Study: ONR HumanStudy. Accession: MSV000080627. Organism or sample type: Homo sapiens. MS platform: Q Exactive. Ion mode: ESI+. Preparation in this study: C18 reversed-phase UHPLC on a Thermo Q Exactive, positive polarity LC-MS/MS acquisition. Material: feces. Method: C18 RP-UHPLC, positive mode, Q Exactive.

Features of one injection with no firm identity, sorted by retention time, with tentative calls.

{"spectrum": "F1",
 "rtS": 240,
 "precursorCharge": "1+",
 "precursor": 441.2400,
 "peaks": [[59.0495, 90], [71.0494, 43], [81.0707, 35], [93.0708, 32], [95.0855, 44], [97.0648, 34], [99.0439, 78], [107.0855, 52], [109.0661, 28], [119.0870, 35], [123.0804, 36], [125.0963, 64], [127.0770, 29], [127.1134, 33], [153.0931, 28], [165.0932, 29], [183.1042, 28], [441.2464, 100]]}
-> Small ions: 127.1134 C8H15O+, 127.0770 C7H11O2+, 109.0661 C7H9O+, 93.0708 C7H9+, 81.0707 C6H9+, 59.0495 C3H7O+. Tentative formulas, best first: C22H37N2O5S+ (score 0.09, explains 92%). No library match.

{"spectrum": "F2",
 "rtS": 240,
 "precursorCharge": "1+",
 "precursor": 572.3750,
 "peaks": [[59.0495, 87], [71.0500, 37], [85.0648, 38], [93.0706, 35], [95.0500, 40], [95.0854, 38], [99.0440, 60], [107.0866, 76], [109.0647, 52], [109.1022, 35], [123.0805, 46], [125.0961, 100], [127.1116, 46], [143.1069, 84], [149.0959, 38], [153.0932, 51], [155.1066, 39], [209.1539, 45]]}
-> Ion formula probably C30H54NO9+. The call may need more than this one scan.
Annotated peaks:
59.0495 C3H7O+
71.0500 C4H7O+
85.0648 C5H9O+
93.0706 C7H9+
95.0500 C6H7O+
95.0854 C7H11+
99.0440 C5H7O2+
107.0866 C8H11+
109.0647 C7H9O+
109.1022 C8H13+
127.1116 C8H15O+
143.1069 C8H15O2+
149.0959 C10H13O+
155.1066 C9H15O2+
209.1539 C13H21O2+

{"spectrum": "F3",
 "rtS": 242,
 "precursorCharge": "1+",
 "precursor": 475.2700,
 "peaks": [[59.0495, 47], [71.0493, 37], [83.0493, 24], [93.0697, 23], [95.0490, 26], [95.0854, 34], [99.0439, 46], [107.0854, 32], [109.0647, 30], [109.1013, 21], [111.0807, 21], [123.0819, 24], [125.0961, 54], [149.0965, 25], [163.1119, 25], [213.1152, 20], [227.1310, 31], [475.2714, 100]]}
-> Small ions: 109.1013 C8H13+, 59.0495 C3H7O+. No formula scored well. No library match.

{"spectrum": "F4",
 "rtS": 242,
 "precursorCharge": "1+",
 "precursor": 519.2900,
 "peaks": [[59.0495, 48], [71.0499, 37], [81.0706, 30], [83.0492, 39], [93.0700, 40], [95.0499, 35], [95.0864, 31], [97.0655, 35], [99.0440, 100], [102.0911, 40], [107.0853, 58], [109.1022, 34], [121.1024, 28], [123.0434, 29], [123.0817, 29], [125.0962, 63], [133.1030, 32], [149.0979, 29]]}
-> Ion formula probably C27H44NaO8+. A better scan would help confirm this.
Annotated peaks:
59.0495 C3H7O+
71.0499 C4H7O+
81.0706 C6H9+
83.0492 C5H7O+
93.0700 C7H9+
95.0499 C6H7O+
95.0864 C7H11+
97.0655 C6H9O+
99.0440 C5H7O2+
107.0853 C8H11+
109.1022 C8H13+
121.1024 C9H13+
123.0434 C7H7O2+

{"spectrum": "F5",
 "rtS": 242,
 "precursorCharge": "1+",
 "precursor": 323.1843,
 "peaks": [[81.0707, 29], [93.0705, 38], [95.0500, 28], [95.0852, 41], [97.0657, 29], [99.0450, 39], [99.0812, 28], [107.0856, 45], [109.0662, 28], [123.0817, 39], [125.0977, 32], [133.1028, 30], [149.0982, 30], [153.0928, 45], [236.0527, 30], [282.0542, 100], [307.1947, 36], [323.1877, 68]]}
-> Ion formula probably C18H27O5+. A better scan would help confirm this.
Annotated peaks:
81.0707 C6H9+
93.0705 C7H9+
95.0500 C6H7O+
95.0852 C7H11+
97.0657 C6H9O+
99.0450 C5H7O2+
99.0812 C6H11O+
107.0856 C8H11+
109.0662 C7H9O+
133.1028 C10H13+ (loss of C8H14O5)
323.1877 C18H27O5+ (precursor)

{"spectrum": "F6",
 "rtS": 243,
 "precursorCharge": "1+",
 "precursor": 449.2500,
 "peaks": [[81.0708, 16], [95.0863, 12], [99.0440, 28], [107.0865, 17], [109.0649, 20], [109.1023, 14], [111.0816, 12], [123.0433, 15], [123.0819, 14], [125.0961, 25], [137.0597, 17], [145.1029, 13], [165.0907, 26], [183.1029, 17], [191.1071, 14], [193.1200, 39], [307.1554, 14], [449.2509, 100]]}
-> C23H38NaO7+; most likely C23H38O7 as [M+Na]+. No structure assigned. A better scan would help confirm this.
Annotated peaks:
81.0708 C6H9+
95.0863 C7H11+
99.0440 C5H7O2+
107.0865 C8H11+
109.0649 C7H9O+
109.1023 C8H13+
111.0816 C7H11O+
137.0597 C8H9O2+
165.0907 C10H13O2+
183.1029 C10H15O3+
191.1071 C12H15O2+
193.1200 C10H18NaO2+
307.1554 C17H23O5+ (loss of C6H15NaO2)
449.2509 C23H38NaO7+ (precursor)

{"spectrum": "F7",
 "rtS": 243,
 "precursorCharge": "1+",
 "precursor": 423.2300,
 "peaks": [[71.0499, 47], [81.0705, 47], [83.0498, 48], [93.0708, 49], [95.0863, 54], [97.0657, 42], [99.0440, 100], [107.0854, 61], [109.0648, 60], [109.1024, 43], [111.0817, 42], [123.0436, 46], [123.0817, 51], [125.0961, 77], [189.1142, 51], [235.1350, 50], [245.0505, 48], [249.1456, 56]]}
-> Small ions: 111.0817 C7H11O+, 109.1024 C8H13+, 95.0863 C7H11+, 93.0708 C7H9+, 81.0705 C6H9+. No formula scored well. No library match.

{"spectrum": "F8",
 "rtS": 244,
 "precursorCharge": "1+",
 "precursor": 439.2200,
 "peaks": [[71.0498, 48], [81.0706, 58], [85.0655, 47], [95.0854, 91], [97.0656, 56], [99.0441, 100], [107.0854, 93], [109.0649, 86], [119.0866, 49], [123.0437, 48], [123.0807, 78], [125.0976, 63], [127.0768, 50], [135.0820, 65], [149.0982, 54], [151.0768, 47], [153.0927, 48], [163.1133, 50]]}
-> Small ions: 127.0768 C7H11O2+, 81.0706 C6H9+. No formula scored well. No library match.

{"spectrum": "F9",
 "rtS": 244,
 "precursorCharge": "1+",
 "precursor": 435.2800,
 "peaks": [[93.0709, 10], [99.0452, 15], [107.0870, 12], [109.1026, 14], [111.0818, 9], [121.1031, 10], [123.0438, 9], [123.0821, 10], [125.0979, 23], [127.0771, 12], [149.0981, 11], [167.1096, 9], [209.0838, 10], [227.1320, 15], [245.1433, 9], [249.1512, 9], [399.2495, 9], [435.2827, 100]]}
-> Small ions: 111.0818 C7H11O+, 109.1026 C8H13+, 107.0870 C8H11+, 93.0709 C7H9+. No formula scored well. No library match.

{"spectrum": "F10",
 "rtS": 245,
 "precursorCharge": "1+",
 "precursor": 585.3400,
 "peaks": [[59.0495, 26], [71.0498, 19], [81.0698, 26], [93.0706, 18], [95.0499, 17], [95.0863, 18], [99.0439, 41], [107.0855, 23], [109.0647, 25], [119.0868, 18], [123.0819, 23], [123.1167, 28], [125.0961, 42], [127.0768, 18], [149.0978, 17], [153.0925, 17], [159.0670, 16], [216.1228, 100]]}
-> Small ions: 127.0768 C7H11O2+, 95.0863 C7H11+, 93.0706 C7H9+, 59.0495 C3H7O+. No formula scored well. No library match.

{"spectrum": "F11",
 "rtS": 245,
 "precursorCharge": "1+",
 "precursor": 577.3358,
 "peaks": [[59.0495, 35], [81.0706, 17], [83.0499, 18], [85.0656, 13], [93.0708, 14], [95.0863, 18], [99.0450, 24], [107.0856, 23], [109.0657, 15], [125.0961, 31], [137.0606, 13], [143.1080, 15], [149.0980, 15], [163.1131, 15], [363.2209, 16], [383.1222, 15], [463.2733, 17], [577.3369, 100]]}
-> Small ions: 143.1080 C8H15O2+, 95.0863 C7H11+, 93.0708 C7H9+, 81.0706 C6H9+, 59.0495 C3H7O+. No formula scored well. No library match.

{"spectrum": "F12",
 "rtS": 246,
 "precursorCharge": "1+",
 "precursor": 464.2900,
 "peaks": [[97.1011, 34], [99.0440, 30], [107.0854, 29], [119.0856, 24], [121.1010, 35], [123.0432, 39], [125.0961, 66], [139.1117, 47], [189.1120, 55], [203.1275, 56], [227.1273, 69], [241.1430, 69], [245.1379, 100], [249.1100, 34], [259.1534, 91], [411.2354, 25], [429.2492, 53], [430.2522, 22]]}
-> Small ions: 97.1011 C7H13+. No formula scored well. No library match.

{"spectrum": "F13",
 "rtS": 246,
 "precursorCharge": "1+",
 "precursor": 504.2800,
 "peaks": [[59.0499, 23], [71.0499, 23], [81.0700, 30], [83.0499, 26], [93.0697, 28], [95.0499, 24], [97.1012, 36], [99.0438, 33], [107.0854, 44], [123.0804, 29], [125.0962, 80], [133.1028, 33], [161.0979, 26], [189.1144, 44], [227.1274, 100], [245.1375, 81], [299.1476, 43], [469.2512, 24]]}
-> Tentative formulas, best first: C24H42NO10+ (score 0.50, explains 92%). The first would be C24H38O10 as [M+NH4]+. Assuming C24H42NO10+: peaks explained: 299.1476 C15H23O6+, 245.1375 C12H21O5+, 227.1274 C12H19O4+, 133.1028 C10H13+, 107.0854 C8H11+, 99.0438 C5H7O2+, 97.1012 C7H13+, 95.0499 C6H7O+, 93.0697 C7H9+, 83.0499 C5H7O+, 81.0700 C6H9+, 71.0499 C4H7O+, 59.0499 C3H7O+. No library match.

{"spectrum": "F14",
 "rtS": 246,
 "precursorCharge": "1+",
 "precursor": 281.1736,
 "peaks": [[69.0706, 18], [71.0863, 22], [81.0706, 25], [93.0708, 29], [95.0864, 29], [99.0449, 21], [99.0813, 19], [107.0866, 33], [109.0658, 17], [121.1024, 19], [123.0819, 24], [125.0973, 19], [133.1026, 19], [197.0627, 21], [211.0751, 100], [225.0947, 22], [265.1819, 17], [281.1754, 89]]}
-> Ion formula probably C16H25O4+.
Annotated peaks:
69.0706 C5H9+
71.0863 C5H11+
81.0706 C6H9+
93.0708 C7H9+ (loss of C9H16O4)
95.0864 C7H11+ (loss of C9H14O4)
99.0449 C5H7O2+ (loss of C11H18O2)
99.0813 C6H11O+ (loss of C10H14O3)
107.0866 C8H11+ (loss of C8H14O4)
109.0658 C7H9O+ (loss of C9H16O3)
121.1024 C9H13+ (loss of C7H12O4)
133.1026 C10H13+ (loss of C6H12O4)
281.1754 C16H25O4+ (precursor)

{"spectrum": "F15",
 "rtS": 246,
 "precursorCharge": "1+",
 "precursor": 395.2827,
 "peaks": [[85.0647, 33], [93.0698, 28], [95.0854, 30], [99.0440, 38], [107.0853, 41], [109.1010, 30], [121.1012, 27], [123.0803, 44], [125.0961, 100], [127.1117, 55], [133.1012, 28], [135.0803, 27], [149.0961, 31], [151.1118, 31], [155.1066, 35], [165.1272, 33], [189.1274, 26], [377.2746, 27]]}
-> Ion formula probably C23H39O5+. The call may need more than this one scan.
Annotated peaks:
85.0647 C5H9O+
93.0698 C7H9+
95.0854 C7H11+
99.0440 C5H7O2+
107.0853 C8H11+
109.1010 C8H13+
121.1012 C9H13+
127.1117 C8H15O+
133.1012 C10H13+
135.0803 C9H11O+
149.0961 C10H13O+
151.1118 C10H15O+
155.1066 C9H15O2+
165.1272 C11H17O+
189.1274 C13H17O+

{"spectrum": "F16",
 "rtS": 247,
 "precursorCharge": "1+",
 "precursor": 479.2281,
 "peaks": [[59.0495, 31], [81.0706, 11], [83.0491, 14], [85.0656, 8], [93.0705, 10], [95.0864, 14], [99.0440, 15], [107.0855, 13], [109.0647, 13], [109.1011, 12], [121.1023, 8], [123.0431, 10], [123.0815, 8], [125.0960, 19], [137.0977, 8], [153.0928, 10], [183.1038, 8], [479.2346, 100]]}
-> Small ions: 137.0977 C9H13O+, 121.1023 C9H13+, 95.0864 C7H11+, 93.0705 C7H9+, 81.0706 C6H9+, 59.0495 C3H7O+. No formula scored well. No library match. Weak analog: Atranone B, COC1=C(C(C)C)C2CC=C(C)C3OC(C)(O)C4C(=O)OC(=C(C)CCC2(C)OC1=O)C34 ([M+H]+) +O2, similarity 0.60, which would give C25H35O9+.

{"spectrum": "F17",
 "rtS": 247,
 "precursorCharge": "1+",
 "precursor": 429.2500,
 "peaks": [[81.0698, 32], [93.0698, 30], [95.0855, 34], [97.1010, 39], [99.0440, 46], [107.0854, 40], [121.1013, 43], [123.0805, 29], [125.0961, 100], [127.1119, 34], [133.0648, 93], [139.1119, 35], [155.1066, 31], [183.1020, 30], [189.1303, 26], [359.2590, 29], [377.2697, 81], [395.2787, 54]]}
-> Ion formula C22H37O8+; adduct and structure open. A better scan would help confirm this.
Annotated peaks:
81.0698 C6H9+
93.0698 C7H9+
95.0855 C7H11+
97.1010 C7H13+
99.0440 C5H7O2+
107.0854 C8H11+
121.1013 C9H13+
127.1119 C8H15O+
133.0648 C9H9O+
139.1119 C9H15O+
155.1066 C9H15O2+
183.1020 C10H15O3+

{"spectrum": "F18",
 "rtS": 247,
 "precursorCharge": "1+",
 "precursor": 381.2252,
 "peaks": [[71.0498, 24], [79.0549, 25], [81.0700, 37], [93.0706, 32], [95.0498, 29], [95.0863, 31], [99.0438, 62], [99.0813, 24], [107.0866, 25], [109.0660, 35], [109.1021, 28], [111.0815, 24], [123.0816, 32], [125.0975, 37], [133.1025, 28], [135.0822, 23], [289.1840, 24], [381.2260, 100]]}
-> Ion formula probably C21H33O6+.
Annotated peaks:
71.0498 C4H7O+
79.0549 C6H7+
81.0700 C6H9+
93.0706 C7H9+
95.0498 C6H7O+
95.0863 C7H11+
99.0438 C5H7O2+
99.0813 C6H11O+
107.0866 C8H11+
109.0660 C7H9O+
109.1021 C8H13+
111.0815 C7H11O+
133.1025 C10H13+
381.2260 C21H33O6+ (precursor)

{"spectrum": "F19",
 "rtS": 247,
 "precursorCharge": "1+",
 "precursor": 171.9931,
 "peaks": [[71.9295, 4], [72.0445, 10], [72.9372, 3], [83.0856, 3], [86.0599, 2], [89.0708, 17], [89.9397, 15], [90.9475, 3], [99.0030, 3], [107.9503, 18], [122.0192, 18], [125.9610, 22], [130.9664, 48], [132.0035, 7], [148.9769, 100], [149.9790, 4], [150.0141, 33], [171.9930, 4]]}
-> Reads as inorganic or metal-containing ion.

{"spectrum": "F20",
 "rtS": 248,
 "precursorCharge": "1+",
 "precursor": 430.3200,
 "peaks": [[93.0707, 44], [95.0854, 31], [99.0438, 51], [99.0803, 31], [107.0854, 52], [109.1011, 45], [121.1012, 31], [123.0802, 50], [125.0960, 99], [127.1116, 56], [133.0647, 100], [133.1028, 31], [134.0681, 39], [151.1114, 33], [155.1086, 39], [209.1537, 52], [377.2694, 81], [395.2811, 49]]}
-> Ion formula probably C23H44NO6+. A better scan would help confirm this.
Annotated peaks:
93.0707 C7H9+
95.0854 C7H11+
99.0438 C5H7O2+
99.0803 C6H11O+
107.0854 C8H11+
109.1011 C8H13+
121.1012 C9H13+
127.1116 C8H15O+
133.0647 C9H9O+
133.1028 C10H13+
151.1114 C10H15O+
209.1537 C13H21O2+
377.2694 C23H37O4+ (loss of 2 H2O + NH3)
395.2811 C23H39O5+ (loss of H2O + NH3)

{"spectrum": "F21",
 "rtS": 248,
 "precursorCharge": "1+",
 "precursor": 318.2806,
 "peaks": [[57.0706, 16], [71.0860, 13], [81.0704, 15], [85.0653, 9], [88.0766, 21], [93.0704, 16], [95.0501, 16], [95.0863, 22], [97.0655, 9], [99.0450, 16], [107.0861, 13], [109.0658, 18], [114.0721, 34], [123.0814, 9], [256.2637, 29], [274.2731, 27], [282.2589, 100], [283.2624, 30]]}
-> Precursor loses 2 H2O to 282.2589. Small ions: 107.0861 C8H11+, 95.0863 C7H11+, 93.0704 C7H9+, 88.0766 C4H10NO+, 81.0704 C6H9+, 71.0860 C5H11+, 57.0706 C4H9+. No formula scored well. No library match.

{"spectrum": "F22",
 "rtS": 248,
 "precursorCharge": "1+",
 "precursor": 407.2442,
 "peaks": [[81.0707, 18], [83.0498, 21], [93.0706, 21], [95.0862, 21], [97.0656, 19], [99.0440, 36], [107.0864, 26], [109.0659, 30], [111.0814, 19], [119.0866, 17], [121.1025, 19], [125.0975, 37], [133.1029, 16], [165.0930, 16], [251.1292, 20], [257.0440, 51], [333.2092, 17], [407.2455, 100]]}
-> Small ions: 121.1025 C9H13+, 107.0864 C8H11+, 95.0862 C7H11+, 93.0706 C7H9+, 81.0707 C6H9+. No formula scored well. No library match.

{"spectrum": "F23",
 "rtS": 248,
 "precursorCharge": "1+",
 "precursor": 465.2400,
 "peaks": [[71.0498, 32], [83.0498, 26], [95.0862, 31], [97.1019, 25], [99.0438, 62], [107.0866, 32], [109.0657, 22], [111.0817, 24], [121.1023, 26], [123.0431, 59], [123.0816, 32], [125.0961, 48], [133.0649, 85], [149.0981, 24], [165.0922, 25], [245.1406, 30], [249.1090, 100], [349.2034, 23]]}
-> C23H38NaO8+; most likely C23H38O8 as [M+Na]+. No structure assigned. Another ion of the same compound would help confirm this.
Annotated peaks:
71.0498 C4H7O+
83.0498 C5H7O+
95.0862 C7H11+
97.1019 C7H13+
99.0438 C5H7O2+
107.0866 C8H11+
109.0657 C7H9O+
111.0817 C7H11O+
121.1023 C9H13+
133.0649 C9H9O+
165.0922 C10H13O2+
245.1406 C12H21O5+
249.1090 C12H18NaO4+
349.2034 C20H29O5+ (loss of C3H9NaO3)

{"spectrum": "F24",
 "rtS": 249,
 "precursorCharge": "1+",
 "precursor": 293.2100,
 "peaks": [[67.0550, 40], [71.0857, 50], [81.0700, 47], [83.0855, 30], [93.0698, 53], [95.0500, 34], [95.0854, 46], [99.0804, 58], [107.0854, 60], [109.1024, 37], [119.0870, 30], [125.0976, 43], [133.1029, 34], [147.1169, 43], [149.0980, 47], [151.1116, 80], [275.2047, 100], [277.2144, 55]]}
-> Small ions: 109.1024 C8H13+, 83.0855 C6H11+, 71.0857 C5H11+, 67.0550 C5H7+. No formula scored well. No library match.

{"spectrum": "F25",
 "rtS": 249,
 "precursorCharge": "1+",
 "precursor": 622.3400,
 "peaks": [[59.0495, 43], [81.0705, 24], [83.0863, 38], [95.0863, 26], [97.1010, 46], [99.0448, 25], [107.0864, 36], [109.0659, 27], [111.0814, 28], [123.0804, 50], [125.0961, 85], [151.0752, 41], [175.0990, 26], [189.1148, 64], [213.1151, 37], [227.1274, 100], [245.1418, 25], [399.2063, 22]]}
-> Small ions: 107.0864 C8H11+, 97.1010 C7H13+, 95.0863 C7H11+, 83.0863 C6H11+, 81.0705 C6H9+, 59.0495 C3H7O+. No formula scored well. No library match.
